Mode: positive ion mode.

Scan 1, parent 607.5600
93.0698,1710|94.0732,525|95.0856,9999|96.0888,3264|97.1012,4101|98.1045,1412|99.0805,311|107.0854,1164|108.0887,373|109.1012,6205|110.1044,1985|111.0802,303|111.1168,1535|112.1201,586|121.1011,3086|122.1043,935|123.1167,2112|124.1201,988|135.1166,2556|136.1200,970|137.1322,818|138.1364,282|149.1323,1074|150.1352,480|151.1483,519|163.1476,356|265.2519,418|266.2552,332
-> By mass alone: 151.1483 C11H19+, 149.1323 C11H17+, 137.1322 C10H17+, 135.1166 C10H15+, 123.1167 C9H15+, 121.1011 C9H13+, 111.1168 C8H15+, 109.1012 C8H13+, 107.0854 C8H11+, 97.1012 C7H13+, 95.0856 C7H11+, 93.0698 C7H9+. No confident formula. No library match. RT = 3223 s

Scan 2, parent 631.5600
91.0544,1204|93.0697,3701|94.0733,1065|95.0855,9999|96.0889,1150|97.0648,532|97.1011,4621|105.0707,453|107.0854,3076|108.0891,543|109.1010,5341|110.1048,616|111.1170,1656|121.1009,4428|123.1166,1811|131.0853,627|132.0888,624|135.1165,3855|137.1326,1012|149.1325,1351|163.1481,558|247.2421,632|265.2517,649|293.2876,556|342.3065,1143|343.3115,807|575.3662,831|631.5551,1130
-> Candidate ion formulas, none certain: C36H75N2O6+ (86% of fragment height); C40H75N2OS+ (89% of fragment height). Top candidate: [M+NH4]+ of C36H71NO6. Under C36H75N2O6+: assigned ions: 343.3115 C23H39N2+, 265.2517 C18H33O+, 247.2421 C18H31+, 163.1481 C12H19+, 149.1325 C11H17+, 137.1326 C10H17+, 135.1165 C10H15+, 131.0853 C10H11+, 123.1166 C9H15+, 121.1009 C9H13+, 111.1170 C8H15+, 109.1010 C8H13+, 107.0854 C8H11+, 105.0707 C8H9+, 97.1011 C7H13+, 97.0648 C6H9O+, 95.0855 C7H11+, 93.0697 C7H9+, 91.0544 C7H7+. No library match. RT = 3236 s

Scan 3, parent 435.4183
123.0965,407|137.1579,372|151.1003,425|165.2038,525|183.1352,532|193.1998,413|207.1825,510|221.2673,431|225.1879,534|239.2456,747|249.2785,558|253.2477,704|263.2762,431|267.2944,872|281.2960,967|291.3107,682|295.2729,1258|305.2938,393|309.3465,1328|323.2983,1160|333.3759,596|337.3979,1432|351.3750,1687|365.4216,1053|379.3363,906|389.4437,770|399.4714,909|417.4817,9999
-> The ion is C29H55O2+. This scan alone may not settle the call. Much of the strong signal is not assigned to this ion. RT = 3182 s

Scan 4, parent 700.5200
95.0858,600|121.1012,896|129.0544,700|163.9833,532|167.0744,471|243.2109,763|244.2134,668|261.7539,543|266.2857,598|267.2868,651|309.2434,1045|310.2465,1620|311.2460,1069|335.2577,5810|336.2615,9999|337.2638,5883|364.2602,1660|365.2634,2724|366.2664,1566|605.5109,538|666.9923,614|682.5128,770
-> By mass alone: 121.1012 C9H13+, 95.0858 C7H11+. No confident formula. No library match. RT = 3321 s

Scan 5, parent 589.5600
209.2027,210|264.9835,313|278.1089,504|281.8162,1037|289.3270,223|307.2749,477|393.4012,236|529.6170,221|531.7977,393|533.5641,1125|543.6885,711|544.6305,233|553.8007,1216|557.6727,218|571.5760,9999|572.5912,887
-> Reads as inorganic or metal-containing ion. RT = 3191 s

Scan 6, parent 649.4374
106.9159,229|107.0493,433 C7H7O+|109.1009,215|135.0802,3315 C9H11O+|149.0957,1448 C10H13O+|191.1428,9999 C13H19O+|264.2672,312|265.2719,207|285.2430,598|286.2448,464|300.2867,231|326.1635,259|593.3730,591 C37H54O4P+ loss of C4H8|649.4277,486
-> Ion formula probably C41H62O4P+. Class: Benzene and substituted derivatives. RT = 3299 s

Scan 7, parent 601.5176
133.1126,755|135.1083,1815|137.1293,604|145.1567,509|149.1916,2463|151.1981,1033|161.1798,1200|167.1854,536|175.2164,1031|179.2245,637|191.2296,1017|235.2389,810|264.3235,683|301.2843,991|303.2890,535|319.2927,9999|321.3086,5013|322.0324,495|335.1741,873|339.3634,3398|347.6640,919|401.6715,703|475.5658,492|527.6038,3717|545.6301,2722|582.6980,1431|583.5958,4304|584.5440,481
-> Ion formula probably C39H69O4+. RT = 3310 s

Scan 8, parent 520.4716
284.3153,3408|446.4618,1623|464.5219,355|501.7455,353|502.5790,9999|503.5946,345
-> The ion is C33H62NO3+. This scan alone may not settle the call. Much of the strong signal is not assigned to this ion. RT = 3262 s

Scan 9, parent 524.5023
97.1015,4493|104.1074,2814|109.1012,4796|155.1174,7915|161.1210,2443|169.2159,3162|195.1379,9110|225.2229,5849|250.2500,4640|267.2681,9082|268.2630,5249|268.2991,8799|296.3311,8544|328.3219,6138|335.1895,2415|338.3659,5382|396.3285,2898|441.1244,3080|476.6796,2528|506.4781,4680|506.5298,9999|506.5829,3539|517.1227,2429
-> Ion formula probably C33H66NO3+. RT = 3314 s

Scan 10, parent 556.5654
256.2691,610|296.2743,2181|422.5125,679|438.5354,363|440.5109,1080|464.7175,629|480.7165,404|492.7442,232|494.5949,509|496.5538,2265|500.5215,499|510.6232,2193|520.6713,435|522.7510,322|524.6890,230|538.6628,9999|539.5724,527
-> Ion formula probably C35H74NO3+. This scan alone may not settle the call. Much of the strong signal is not assigned to this ion. RT = 3277 s

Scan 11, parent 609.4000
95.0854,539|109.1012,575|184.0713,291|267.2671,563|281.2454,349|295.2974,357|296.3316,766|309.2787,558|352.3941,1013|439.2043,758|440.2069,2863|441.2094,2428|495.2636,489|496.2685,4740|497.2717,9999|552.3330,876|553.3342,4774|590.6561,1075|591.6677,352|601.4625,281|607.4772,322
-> By mass alone: 109.1012 C8H13+, 95.0854 C7H11+. No confident formula. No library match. RT = 3314 s

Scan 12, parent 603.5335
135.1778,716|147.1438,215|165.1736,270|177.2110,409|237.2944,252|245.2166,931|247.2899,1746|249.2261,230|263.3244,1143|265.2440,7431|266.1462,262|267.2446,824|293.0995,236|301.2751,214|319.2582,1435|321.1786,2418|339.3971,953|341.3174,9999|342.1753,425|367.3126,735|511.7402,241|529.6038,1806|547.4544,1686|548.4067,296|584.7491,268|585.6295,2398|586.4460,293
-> Ion formula probably C39H71O4+. RT = 3196 s

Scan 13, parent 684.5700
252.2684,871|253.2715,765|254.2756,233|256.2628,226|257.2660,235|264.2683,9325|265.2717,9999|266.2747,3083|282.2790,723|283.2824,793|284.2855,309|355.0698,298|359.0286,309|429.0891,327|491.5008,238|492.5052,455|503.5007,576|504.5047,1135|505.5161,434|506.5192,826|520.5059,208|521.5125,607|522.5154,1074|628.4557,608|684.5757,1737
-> Neutral losses: C6H10O5 to 522.5154, C6H12O6 to 504.5047. No confident formula. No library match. RT = 3211 s

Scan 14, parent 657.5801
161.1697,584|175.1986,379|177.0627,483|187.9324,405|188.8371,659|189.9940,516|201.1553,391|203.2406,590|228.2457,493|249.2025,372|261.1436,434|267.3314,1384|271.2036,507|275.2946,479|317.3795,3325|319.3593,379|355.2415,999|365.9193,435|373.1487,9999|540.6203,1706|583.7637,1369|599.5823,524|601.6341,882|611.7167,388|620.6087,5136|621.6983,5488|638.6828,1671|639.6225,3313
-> The ion is C43H77O4+. This scan alone may not settle the call. Much of the strong signal is not assigned to this ion. RT = 3316 s

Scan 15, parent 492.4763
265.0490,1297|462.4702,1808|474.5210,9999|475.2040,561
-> The ion is C32H62NO2+. This scan alone may not settle the call. Much of the strong signal is not assigned to this ion. RT = 3196 s

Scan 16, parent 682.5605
252.2686,1159 C17H34N+|256.2635,262|264.2686,9999 C18H34N+|282.2792,1118 C18H36NO+|490.4983,211|502.4984,291|504.5141,474 C34H66NO+|520.5086,370
-> A weak lead: HexCer 34:1;O2, C40H77NO8, [M+H-H2O]+. RT = 3202 s

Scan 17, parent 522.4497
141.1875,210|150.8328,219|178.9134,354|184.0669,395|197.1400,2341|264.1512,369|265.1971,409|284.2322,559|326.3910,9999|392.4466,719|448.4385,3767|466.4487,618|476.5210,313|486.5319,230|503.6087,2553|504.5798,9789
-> The ion is C32H60NO4+. This scan alone may not settle the call. RT = 3218 s

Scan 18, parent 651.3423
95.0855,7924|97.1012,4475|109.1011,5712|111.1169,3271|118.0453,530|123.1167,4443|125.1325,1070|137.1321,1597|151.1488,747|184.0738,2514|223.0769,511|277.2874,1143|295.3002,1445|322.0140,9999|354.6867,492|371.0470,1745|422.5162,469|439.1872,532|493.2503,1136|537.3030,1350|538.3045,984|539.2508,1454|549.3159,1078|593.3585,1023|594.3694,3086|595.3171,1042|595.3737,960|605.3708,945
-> By mass alone: 151.1488 C11H19+, 137.1321 C10H17+, 125.1325 C9H17+, 123.1167 C9H15+, 111.1169 C8H15+, 109.1011 C8H13+, 97.1012 C7H13+, 95.0855 C7H11+. No confident formula. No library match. RT = 3159 s

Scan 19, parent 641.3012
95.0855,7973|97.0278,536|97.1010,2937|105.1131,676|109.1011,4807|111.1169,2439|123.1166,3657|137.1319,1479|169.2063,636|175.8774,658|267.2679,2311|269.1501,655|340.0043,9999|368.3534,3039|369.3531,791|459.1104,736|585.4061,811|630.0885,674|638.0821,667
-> By mass alone: 137.1319 C10H17+, 123.1166 C9H15+, 111.1169 C8H15+, 109.1011 C8H13+, 105.1131 C3H13N4+, 97.1010 C7H13+, 95.0855 C7H11+. No confident formula. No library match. RT = 3228 s

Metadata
Source: Homo sapiens
Acquired on: LTQ Orbitrap Velos
Sample metadata: material: primary human airway epithelial cells; time: 36 h; treatment: mock infection; method: lipidomics LC-MS/MS positive mode, HSS T3 column, LTQ Orbitrap Velos
Title: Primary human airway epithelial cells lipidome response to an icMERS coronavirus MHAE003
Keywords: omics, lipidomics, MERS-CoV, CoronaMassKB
